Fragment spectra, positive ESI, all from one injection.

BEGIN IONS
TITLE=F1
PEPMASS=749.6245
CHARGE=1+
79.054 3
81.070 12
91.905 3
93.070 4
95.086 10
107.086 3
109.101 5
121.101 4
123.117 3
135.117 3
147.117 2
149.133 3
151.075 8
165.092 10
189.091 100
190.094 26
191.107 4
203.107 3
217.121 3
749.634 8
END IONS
Small ions: 165.092 C10H13O2+, 95.086 C7H11+, 81.070 C6H9+. Tentative formulas, best first: C41H85N2O9+ (score 0.32, explains 90%). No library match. Retention 672 s.

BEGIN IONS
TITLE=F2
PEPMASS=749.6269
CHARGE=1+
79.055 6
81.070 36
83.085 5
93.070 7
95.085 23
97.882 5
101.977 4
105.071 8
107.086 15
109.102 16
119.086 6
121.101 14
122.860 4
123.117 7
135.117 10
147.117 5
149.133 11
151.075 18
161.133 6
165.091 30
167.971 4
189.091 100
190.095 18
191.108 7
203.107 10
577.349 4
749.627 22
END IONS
Small ions: 165.091 C10H13O2+, 161.133 C12H17+, 149.133 C11H17+, 135.117 C10H15+, 123.117 C9H15+, 121.101 C9H13+, 119.086 C9H11+, 109.102 C8H13+, 107.086 C8H11+, 105.071 C8H9+, 95.085 C7H11+, 93.070 C7H9+, 81.070 C6H9+, 79.055 C6H7+. Tentative formulas, best first: C41H85N2O9+ (score 0.25, explains 97%); C46H85O7+ (score 0.20, explains 91%). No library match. Retention 677 s.

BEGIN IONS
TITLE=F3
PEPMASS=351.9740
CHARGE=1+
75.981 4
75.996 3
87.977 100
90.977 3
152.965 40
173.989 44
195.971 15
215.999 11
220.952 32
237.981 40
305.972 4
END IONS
Likely inorganic or metal-containing ion. (p = 0.80). Retention 671 s.

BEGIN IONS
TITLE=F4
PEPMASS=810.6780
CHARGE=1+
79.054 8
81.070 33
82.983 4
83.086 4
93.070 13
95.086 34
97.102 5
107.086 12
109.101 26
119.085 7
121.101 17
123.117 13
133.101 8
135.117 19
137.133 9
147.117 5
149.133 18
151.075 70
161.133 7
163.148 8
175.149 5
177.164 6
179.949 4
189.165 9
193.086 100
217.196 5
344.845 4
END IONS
Small ions: 163.148 C12H19+, 161.133 C12H17+, 149.133 C11H17+, 137.133 C10H17+, 135.117 C10H15+, 133.101 C10H13+, 123.117 C9H15+, 121.101 C9H13+, 119.085 C9H11+, 109.101 C8H13+, 107.086 C8H11+, 95.086 C7H11+, 93.070 C7H9+, 81.070 C6H9+, 79.054 C6H7+. No confident formula. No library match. Retention 682 s.

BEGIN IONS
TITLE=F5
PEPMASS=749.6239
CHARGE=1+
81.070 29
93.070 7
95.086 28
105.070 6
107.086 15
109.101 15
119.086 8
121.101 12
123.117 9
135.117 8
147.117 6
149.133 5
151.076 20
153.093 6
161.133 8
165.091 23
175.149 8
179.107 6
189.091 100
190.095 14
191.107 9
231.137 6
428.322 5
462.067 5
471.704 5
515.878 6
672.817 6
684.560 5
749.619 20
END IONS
Tentative formulas, best first: C53H81O2+ (score 0.66, explains 88%). Top candidate: [M+H]+ of C53H80O2. Under C53H81O2+: fragments: 191.107 C12H15O2+, 189.091 C12H13O2+, 179.107 C11H15O2+, 175.149 C13H19+, 165.091 C10H13O2+, 161.133 C12H17+, 151.076 C9H11O2+, 149.133 C11H17+, 147.117 C11H15+, 135.117 C10H15+, 123.117 C9H15+, 121.101 C9H13+, 119.086 C9H11+, 109.101 C8H13+, 107.086 C8H11+, 105.070 C8H9+, 95.086 C7H11+, 93.070 C7H9+, 81.070 C6H9+. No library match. Retention 677 s.

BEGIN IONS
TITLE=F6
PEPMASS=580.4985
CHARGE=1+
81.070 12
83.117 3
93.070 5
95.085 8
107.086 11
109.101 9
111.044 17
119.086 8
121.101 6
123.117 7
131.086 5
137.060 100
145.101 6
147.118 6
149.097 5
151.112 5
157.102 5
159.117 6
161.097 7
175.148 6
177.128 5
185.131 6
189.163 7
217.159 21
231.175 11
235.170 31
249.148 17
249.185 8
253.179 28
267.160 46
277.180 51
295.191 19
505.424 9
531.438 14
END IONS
Small ions: 159.117 C12H15+, 149.097 C10H13O+, 123.117 C9H15+, 121.101 C9H13+, 119.086 C9H11+, 111.044 C6H7O2+, 109.101 C8H13+, 107.086 C8H11+, 95.085 C7H11+, 81.070 C6H9+. No confident formula. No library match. Retention 667 s.

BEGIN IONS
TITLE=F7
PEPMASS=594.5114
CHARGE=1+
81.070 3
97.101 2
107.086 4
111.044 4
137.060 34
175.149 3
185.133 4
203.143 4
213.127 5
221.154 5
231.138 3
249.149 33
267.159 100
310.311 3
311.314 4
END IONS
Tentative formulas, best first: C36H68NO5+ (score 0.46, explains 96%). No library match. Retention 676 s.

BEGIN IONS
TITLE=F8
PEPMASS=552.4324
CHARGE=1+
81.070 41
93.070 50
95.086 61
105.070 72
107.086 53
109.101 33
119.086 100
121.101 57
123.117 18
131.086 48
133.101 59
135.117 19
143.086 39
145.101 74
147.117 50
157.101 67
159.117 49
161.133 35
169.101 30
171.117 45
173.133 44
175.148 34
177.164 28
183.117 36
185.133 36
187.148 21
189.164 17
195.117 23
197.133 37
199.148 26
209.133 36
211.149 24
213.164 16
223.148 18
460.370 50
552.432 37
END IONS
Small ions: 173.133 C13H17+, 171.117 C13H15+, 169.101 C13H13+, 161.133 C12H17+, 159.117 C12H15+, 157.101 C12H13+, 147.117 C11H15+, 145.101 C11H13+, 143.086 C11H11+, 135.117 C10H15+, 133.101 C10H13+, 131.086 C10H11+, 123.117 C9H15+, 121.101 C9H13+, 119.086 C9H11+, 109.101 C8H13+, 107.086 C8H11+, 105.070 C8H9+, 95.086 C7H11+, 93.070 C7H9+, 81.070 C6H9+. No confident formula. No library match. Retention 668 s.

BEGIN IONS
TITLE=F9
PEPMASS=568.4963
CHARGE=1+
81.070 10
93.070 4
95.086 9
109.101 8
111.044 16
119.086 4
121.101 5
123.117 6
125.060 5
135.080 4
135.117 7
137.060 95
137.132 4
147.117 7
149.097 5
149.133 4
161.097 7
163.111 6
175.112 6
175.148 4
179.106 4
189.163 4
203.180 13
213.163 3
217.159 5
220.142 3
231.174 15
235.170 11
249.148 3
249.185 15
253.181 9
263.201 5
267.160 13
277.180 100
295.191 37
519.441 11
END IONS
Small ions: 149.097 C10H13O+, 147.117 C11H15+, 135.117 C10H15+, 123.117 C9H15+, 121.101 C9H13+, 111.044 C6H7O2+, 109.101 C8H13+, 95.086 C7H11+, 81.070 C6H9+. No confident formula. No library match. Retention 678 s.

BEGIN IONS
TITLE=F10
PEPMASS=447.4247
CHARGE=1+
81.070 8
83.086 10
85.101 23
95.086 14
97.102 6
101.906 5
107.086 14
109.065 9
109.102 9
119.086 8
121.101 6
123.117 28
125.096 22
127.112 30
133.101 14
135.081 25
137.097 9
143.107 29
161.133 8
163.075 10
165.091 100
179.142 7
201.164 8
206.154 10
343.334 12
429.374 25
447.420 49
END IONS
Small ions: 161.133 C12H17+, 143.107 C8H15O2+, 137.097 C9H13O+, 135.081 C9H11O+, 133.101 C10H13+, 127.112 C8H15O+, 125.096 C8H13O+, 123.117 C9H15+, 121.101 C9H13+, 119.086 C9H11+, 109.102 C8H13+, 109.065 C7H9O+, 107.086 C8H11+, 97.102 C7H13+, 95.086 C7H11+, 85.101 C6H13+, 83.086 C6H11+, 81.070 C6H9+. No confident formula. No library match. Retention 668 s.

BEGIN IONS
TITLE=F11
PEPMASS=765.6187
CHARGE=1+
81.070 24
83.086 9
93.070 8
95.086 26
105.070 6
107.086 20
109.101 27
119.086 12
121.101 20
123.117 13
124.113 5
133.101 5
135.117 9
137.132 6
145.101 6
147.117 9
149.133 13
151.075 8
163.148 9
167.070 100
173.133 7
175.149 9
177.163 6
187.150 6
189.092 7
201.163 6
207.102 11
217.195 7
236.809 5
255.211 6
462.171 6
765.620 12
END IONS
Small ions: 173.133 C13H17+, 163.148 C12H19+, 149.133 C11H17+, 147.117 C11H15+, 145.101 C11H13+, 137.132 C10H17+, 135.117 C10H15+, 133.101 C10H13+, 123.117 C9H15+, 121.101 C9H13+, 119.086 C9H11+, 109.101 C8H13+, 107.086 C8H11+, 105.070 C8H9+, 95.086 C7H11+, 93.070 C7H9+, 83.086 C6H11+, 81.070 C6H9+. No confident formula. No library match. Retention 667 s.

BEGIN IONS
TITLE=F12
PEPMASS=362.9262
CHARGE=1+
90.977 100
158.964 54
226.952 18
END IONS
Likely inorganic or metal-containing ion. (p = 0.80). Retention 669 s.

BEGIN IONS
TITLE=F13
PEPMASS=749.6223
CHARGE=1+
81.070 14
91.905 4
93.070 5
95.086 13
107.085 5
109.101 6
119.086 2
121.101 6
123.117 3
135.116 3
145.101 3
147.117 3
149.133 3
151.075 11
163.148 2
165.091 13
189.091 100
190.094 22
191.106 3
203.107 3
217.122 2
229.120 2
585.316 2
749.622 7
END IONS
Small ions: 165.091 C10H13O2+, 121.101 C9H13+, 109.101 C8H13+, 107.085 C8H11+, 95.086 C7H11+, 93.070 C7H9+, 81.070 C6H9+. No confident formula. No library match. Retention 674 s.

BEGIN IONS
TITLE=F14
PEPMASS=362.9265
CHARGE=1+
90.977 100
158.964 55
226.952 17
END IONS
Likely inorganic or metal-containing ion. (p = 0.80). Retention 682 s.

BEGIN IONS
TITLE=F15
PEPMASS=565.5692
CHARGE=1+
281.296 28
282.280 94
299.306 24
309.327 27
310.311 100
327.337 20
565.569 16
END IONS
[M+H]+ of C36H72N2O2; probably N-[2-(hexadecanoylamino)ethyl]octadecanamide, CCCCCCCCCCCCCCCCCC(=O)NCCNC(=O)CCCCCCCCCCCCCCC or a near isomer. (p = 0.73). Retention 675 s.
Peak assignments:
- m/z 281.296 C18H37N2+
- m/z 282.280 C18H36NO+
- m/z 299.306 C18H39N2O+
- m/z 309.327 C20H41N2+
- m/z 310.311 C20H40NO+
- m/z 327.337 C20H43N2O+
- m/z 565.569 C36H73N2O2+ (precursor)
Chance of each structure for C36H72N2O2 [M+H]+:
- N-[2-(hexadecanoylamino)ethyl]octadecanamide, CCCCCCCCCCCCCCCCCC(=O)NCCNC(=O)CCCCCCCCCCCCCCC 73%
- something else 27%

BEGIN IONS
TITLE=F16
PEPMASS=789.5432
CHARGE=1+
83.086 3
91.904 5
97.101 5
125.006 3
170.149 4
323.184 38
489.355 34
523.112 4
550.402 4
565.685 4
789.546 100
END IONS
Small ions: 97.101 C7H13+, 83.086 C6H11+. No confident formula. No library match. Retention 665 s.

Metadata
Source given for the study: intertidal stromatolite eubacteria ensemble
Mass spectrometer: Q Exactive
Preparation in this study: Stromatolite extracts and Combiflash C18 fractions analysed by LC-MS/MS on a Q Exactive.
Setting: intertidal pool
Title: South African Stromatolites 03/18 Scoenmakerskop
